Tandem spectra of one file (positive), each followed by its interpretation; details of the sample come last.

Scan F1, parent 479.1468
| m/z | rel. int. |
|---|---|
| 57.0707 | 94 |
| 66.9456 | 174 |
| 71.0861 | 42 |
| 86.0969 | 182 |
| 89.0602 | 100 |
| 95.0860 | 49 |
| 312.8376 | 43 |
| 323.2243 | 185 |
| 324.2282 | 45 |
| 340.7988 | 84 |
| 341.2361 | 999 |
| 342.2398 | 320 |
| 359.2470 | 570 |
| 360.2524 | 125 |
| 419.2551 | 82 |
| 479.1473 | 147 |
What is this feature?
Low-mass fragments fit 89.0602 C4H9O2+, 86.0969 C5H12N+. Often a marker: 86.0969 (leucine or isoleucine immonium); isomers are possible. Elutes at 2336 s.

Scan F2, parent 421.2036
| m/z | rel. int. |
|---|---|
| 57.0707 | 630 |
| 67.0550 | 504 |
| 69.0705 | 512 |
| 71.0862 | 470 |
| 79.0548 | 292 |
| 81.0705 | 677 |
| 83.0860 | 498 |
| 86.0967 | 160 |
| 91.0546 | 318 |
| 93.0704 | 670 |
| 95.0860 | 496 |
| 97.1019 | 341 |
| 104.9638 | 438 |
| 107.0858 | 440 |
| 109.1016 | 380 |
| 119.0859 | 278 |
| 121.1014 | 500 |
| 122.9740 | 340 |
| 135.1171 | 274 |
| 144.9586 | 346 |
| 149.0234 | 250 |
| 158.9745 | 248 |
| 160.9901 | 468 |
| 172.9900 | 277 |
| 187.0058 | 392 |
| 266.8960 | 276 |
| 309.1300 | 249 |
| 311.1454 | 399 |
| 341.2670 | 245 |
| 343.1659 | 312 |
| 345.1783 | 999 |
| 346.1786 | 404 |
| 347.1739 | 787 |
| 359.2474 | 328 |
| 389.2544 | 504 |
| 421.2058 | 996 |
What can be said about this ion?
Low-mass fragments fit 149.0234 C8H5O3+, 135.1171 C10H15+, 121.1014 C9H13+, 119.0859 C9H11+, 109.1016 C8H13+, 107.0858 C8H11+, 97.1019 C7H13+, 95.0860 C7H11+, 93.0704 C7H9+, 91.0546 C7H7+, 86.0967 C5H12N+, 83.0860 C6H11+, 81.0705 C6H9+, 79.0548 C6H7+, 71.0862 C5H11+, 69.0705 C5H9+. Often a marker: 149.0234 (phthalate), 91.0546 (benzyl or tropylium), 86.0967 (leucine or isoleucine immonium); isomers are possible. Elutes at 2339 s.

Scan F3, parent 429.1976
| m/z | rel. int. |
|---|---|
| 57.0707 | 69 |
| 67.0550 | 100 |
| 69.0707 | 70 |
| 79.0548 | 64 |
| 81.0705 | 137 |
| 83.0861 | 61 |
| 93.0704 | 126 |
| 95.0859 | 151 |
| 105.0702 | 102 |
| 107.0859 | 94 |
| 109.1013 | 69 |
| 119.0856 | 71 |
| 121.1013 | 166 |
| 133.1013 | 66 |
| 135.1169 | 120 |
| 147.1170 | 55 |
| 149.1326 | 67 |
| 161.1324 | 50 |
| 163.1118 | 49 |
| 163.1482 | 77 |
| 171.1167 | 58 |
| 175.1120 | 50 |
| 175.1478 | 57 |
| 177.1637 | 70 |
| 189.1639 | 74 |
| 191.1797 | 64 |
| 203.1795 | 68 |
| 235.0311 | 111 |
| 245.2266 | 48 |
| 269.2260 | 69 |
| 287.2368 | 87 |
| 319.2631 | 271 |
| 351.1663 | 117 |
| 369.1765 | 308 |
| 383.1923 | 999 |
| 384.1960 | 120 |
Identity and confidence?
Neutral losses: CH2O2 to 383.1923, C2H4O2 to 369.1765. Low-mass fragments fit 163.1482 C12H19+, 149.1326 C11H17+, 147.1170 C11H15+, 135.1169 C10H15+, 133.1013 C10H13+, 121.1013 C9H13+, 119.0856 C9H11+, 109.1013 C8H13+, 107.0859 C8H11+, 105.0702 C8H9+, 95.0859 C7H11+, 93.0704 C7H9+, 83.0861 C6H11+, 81.0705 C6H9+, 79.0548 C6H7+. Ranked ion formulas (unconfirmed): C17H33O12+ (73% of fragment height). Elutes at 2340 s.

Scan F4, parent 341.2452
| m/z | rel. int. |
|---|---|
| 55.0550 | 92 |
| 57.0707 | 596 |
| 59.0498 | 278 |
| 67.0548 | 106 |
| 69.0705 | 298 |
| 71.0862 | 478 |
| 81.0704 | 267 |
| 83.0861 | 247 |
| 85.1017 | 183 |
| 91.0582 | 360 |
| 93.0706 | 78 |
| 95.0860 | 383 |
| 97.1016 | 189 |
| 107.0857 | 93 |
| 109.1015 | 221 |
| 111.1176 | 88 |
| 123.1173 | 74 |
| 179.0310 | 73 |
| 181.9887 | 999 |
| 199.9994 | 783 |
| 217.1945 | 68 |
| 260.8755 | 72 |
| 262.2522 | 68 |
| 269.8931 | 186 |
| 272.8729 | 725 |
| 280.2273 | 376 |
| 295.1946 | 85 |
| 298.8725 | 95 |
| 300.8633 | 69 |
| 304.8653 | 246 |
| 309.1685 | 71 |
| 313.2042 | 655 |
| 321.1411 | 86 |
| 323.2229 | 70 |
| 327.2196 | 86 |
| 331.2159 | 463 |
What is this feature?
Low-mass fragments fit 123.1173 C9H15+, 111.1176 C8H15+, 109.1015 C8H13+, 107.0857 C8H11+, 97.1016 C7H13+, 95.0860 C7H11+, 93.0706 C7H9+, 85.1017 C6H13+, 83.0861 C6H11+, 81.0704 C6H9+, 71.0862 C5H11+, 69.0705 C5H9+, 67.0548 C5H7+. Elutes at 2284 s.

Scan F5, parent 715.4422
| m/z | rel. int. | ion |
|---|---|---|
| 59.0499 | 669 | C3H7O+ |
| 63.9956 | 63 |  |
| 71.0857 | 66 | C5H11+ |
| 89.0601 | 72 |  |
| 101.0602 | 56 | C5H9O2+ |
| 115.8584 | 60 |  |
| 117.0910 | 78 | C6H13O2+ |
| 157.0284 | 100 |  |
| 175.0393 | 303 | C10H7O3+ |
| 182.0126 | 116 |  |
| 184.0729 | 76 |  |
| 200.0227 | 698 |  |
| 211.0395 | 242 | C13H7O3+ |
| 218.0337 | 83 |  |
| 229.0495 | 269 | C13H9O4+ |
| 241.0499 | 999 | C14H9O4+ |
| 259.0603 | 321 | C14H11O5+ |
| 301.0709 | 241 | C16H13O6+ |
| 313.1815 | 67 | C20H25O3+ |
| 319.0811 | 472 |  |
| 379.1882 | 103 |  |
| 508.1746 | 64 |  |
| 554.8320 | 61 |  |
| 703.9354 | 66 |  |
What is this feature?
Best ion formula, uncertain: C41H63O10+. Estimated probability 0.59. Elutes at 2255 s.

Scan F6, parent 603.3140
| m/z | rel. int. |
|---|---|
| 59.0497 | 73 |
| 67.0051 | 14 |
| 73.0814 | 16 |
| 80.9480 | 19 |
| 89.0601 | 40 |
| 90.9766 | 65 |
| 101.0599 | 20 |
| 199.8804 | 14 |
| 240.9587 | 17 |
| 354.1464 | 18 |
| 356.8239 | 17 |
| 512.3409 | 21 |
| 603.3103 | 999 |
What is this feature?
Low-mass fragments fit 101.0599 C5H9O2+, 89.0601 C4H9O2+, 59.0497 C3H7O+. Often a marker: 89.0601 (polyethylene glycol unit); isomers are possible. Elutes at 2249 s.

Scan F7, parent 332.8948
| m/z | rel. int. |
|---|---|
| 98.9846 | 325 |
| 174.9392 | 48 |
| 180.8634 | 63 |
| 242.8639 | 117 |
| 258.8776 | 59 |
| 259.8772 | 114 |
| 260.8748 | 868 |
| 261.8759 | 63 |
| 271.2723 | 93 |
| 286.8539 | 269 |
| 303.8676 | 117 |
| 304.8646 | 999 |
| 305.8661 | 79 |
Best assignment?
Reads as inorganic or metal-containing ion. Estimated probability 0.80. Elutes at 2315 s.

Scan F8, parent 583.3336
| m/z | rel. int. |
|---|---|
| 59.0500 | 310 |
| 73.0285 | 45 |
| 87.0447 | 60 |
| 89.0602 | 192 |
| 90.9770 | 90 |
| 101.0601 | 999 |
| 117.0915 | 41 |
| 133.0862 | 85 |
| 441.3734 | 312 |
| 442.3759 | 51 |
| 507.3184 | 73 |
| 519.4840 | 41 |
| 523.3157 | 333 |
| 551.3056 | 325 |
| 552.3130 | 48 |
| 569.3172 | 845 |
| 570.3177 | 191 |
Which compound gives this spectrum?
Low-mass fragments fit 133.0862 C6H13O3+, 101.0601 C5H9O2+, 89.0602 C4H9O2+, 87.0447 C4H7O2+. Often a marker: 89.0602 (polyethylene glycol unit); isomers are possible. Elutes at 2316 s.

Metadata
Organism or sample type: Bathymodiolus gladius
Mass spectrometer: Q Exactive
Study design: Gill tissue from different Bathymodiolus mussel species was extracted to profile lipids and secondary metabolites by LC-MS/MS. The design compares species, with several individuals per species.
Preparation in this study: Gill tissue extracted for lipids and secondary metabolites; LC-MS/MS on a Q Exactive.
Material: gill tissue
Project: Bathymodiolus comp
